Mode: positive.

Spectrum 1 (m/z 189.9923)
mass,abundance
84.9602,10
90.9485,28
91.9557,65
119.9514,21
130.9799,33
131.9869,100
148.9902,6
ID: Reads as inorganic or metal-containing ion. Estimated probability 0.80. Retention 1.0 min.

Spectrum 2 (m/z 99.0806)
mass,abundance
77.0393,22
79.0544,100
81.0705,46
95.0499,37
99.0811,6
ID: Likely formula C6H10O ([M+H]+, ion C6H11O+). Retention 1.3 min.

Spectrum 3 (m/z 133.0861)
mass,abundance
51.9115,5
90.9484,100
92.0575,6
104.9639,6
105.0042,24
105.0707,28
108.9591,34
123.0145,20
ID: Likely formula C6H12O3 ([M+H]+, ion C6H13O3+). Some main peaks are unassigned, so the spectrum may be mixed. Retention 1.0 min.

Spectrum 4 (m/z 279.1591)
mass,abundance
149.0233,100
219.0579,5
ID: Likely formula C16H22O4 ([M+H]+, ion C16H23O4+). Class: Benzene and substituted derivatives. Estimated probability 0.84. Retention 0.9 min.
Candidates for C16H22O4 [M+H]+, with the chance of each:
  Dibutyl phthalate, CCCCOC(=O)c1ccccc1C(=O)OCCCC: 30%
  Diisobutyl phthalate, CC(C)COC(=O)c1ccccc1C(=O)OCC(C)C: 7%
  Octyl hydrogen phthalate, CCCCCCCCOC(=O)c1ccccc1C(=O)O: 6%
  none of these: 57%
Fragment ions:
  149.0233 = C8H5O3+ loss of C8H18O

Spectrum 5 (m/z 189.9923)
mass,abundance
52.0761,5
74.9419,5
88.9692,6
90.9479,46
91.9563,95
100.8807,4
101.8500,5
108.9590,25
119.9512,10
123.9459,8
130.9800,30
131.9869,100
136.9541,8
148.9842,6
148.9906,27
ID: Reads as inorganic or metal-containing ion. Estimated probability 0.80. Retention 1.1 min.

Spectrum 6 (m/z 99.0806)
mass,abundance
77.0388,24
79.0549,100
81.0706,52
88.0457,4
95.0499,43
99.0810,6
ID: Likely formula C6H10O ([M+H]+, ion C6H11O+). Retention 1.0 min.

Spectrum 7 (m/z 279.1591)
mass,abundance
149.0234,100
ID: Likely formula C16H22O4 ([M+H]+, ion C16H23O4+). Estimated probability 0.86. Retention 1.1 min.
Candidates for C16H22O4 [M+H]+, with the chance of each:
  Diisobutyl phthalate, CC(C)COC(=O)c1ccccc1C(=O)OCC(C)C: 16%
  Dibutyl phthalate, CCCCOC(=O)c1ccccc1C(=O)OCCCC: 9%
  Octyl hydrogen phthalate, CCCCCCCCOC(=O)c1ccccc1C(=O)O: 8%
  2-Methyl butyl propyl phthalate, CCCOC(=O)c1ccccc1C(=O)OCC(C)CC: 4%
  none of these: 63%
Fragment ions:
  149.0234 = C8H5O3+ loss of C8H18O

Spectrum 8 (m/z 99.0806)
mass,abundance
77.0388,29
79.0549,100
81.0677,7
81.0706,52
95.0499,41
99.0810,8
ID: Likely formula C6H10O ([M+H]+, ion C6H11O+). Retention 1.1 min.

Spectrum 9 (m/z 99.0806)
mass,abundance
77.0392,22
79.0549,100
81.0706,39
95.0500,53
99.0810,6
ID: Likely formula C6H10O ([M+H]+, ion C6H11O+). Retention 0.9 min.

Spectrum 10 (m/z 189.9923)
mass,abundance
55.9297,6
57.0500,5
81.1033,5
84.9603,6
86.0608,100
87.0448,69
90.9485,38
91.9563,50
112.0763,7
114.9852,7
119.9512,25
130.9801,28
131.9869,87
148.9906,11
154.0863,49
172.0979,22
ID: Reads as inorganic or metal-containing ion. This scan alone may not settle the call. Estimated probability 0.78. Retention 1.3 min.

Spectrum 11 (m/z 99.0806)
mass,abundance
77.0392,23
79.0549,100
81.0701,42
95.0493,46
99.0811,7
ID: Likely formula C6H10O ([M+H]+, ion C6H11O+). Retention 1.2 min.

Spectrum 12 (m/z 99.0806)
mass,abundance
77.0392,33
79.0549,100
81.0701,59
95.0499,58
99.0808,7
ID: Likely formula C6H10O ([M+H]+, ion C6H11O+). Retention 1.4 min.

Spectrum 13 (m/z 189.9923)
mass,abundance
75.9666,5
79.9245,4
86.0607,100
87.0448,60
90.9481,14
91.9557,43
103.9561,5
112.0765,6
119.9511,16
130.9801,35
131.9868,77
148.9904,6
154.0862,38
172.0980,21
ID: Reads as inorganic or metal-containing ion. This scan alone may not settle the call. Estimated probability 0.78. Retention 1.3 min.

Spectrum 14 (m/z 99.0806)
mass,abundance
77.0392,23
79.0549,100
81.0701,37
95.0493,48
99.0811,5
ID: Likely formula C6H10O ([M+H]+, ion C6H11O+). Retention 1.1 min.

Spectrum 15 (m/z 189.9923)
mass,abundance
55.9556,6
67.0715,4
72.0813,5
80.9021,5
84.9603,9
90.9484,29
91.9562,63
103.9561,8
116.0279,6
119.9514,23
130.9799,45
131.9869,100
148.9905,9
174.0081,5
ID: Reads as inorganic or metal-containing ion. Estimated probability 0.80. Retention 0.9 min.

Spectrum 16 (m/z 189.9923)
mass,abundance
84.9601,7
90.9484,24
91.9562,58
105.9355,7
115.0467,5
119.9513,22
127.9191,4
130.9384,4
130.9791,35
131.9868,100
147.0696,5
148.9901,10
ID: Reads as inorganic or metal-containing ion. Estimated probability 0.80. Retention 1.1 min.

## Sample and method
Acquired on: Thermo Fusion
Run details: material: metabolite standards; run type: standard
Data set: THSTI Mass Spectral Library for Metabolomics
